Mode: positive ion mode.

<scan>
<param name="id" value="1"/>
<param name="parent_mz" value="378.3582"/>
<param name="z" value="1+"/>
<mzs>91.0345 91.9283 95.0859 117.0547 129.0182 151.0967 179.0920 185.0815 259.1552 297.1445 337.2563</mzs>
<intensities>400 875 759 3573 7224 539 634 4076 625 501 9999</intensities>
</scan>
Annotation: The ion is C21H48NO4+. A better scan would help confirm this. tR 11.4 min.

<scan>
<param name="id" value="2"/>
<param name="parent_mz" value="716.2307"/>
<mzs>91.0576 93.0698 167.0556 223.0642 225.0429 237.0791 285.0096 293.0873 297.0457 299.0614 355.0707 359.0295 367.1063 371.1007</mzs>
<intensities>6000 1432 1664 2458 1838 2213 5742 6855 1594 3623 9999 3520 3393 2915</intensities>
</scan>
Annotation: Reads as siloxane background ion. Confidence 0.95. tR 11.4 min.

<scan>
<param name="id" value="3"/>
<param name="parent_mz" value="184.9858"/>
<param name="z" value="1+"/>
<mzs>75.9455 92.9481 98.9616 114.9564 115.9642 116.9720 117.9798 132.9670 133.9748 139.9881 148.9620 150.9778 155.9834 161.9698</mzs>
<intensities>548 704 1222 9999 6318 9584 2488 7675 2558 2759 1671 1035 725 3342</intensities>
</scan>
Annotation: Reads as inorganic or metal-containing ion. Confidence 0.80. tR 11.4 min.

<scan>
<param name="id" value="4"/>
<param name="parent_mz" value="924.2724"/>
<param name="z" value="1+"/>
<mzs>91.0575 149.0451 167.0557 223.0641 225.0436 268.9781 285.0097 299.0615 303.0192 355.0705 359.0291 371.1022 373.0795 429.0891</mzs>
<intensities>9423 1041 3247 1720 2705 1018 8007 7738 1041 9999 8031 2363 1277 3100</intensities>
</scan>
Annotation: Reads as siloxane background ion. Confidence 0.95. tR 11.4 min.

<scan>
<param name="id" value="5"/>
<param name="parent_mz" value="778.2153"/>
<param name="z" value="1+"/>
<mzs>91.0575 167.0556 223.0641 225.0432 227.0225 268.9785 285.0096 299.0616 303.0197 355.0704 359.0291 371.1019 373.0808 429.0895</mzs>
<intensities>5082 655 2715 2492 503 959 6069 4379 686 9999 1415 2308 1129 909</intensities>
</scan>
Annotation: Reads as siloxane background ion. Confidence 0.95. tR 11.4 min.

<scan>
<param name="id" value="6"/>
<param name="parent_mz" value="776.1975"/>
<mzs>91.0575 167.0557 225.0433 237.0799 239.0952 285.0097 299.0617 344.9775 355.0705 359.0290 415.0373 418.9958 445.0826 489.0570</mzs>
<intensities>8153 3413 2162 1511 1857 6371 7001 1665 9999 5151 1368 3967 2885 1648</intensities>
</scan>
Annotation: Reads as siloxane background ion. Confidence 0.95. tR 11.5 min.

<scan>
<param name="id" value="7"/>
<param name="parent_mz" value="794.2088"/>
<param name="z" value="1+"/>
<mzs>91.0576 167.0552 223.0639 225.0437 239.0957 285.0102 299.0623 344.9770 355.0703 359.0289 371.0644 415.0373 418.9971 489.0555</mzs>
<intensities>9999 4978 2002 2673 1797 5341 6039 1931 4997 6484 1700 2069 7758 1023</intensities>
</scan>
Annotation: Reads as siloxane background ion. Confidence 0.95. tR 11.5 min.

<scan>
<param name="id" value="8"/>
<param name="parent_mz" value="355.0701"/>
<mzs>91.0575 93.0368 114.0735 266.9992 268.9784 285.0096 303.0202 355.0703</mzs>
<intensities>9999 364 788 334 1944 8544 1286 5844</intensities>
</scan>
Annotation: Reads as siloxane background ion. Confidence 0.95. tR 11.5 min.

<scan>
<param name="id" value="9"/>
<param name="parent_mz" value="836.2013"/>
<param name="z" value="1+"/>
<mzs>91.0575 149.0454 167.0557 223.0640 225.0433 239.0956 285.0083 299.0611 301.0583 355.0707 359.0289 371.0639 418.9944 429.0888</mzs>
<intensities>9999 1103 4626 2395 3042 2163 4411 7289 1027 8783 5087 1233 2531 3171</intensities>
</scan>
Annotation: Reads as siloxane background ion. Confidence 0.95. tR 11.5 min.

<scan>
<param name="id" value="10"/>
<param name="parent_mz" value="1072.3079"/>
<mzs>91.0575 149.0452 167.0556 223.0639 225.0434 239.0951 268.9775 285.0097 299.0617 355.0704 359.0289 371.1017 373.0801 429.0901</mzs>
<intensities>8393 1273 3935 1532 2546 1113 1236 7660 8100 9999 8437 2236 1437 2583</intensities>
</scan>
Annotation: Reads as siloxane background ion. Confidence 0.95. tR 11.5 min.

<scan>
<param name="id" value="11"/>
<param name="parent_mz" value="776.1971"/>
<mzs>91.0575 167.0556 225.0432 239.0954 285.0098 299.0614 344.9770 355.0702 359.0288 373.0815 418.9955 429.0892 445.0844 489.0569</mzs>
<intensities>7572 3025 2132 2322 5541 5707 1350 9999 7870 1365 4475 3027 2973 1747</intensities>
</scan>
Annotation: Reads as siloxane background ion. Confidence 0.95. tR 11.6 min.

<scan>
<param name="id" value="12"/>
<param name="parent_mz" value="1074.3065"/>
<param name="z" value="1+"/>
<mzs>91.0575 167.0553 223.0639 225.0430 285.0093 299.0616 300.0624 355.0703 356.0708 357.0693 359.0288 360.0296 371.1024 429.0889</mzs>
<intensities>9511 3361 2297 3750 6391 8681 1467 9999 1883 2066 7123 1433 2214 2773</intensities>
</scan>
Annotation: Reads as siloxane background ion. Confidence 0.95. tR 11.6 min.

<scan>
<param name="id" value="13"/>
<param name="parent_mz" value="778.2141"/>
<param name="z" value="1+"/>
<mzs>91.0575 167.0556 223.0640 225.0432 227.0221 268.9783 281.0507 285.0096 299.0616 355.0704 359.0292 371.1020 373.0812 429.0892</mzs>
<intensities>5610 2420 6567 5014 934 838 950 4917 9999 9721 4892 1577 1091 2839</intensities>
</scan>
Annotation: Reads as siloxane background ion. Confidence 0.95. tR 11.6 min.

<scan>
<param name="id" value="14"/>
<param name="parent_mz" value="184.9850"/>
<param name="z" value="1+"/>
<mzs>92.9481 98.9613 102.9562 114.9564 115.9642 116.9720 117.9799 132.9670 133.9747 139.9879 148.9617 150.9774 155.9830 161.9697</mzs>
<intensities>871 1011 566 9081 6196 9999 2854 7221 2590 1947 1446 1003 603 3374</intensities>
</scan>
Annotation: Reads as inorganic or metal-containing ion. Confidence 0.80. tR 11.6 min.

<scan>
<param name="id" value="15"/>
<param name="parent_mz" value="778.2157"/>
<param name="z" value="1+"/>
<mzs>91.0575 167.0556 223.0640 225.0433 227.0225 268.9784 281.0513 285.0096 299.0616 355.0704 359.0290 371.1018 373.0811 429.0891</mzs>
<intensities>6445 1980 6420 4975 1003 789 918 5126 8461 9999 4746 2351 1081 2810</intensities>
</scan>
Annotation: Reads as siloxane background ion. Confidence 0.95. tR 11.6 min.

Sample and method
Organism listed for the study: Coral reef
Setting: coral reef, Mo'orea (mesocosm incubation)
Material: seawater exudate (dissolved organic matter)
Data set: IIN - Coral Reef Metabolites Moorea
Keywords: GNPS, iin, coral reef, Moorea
Repository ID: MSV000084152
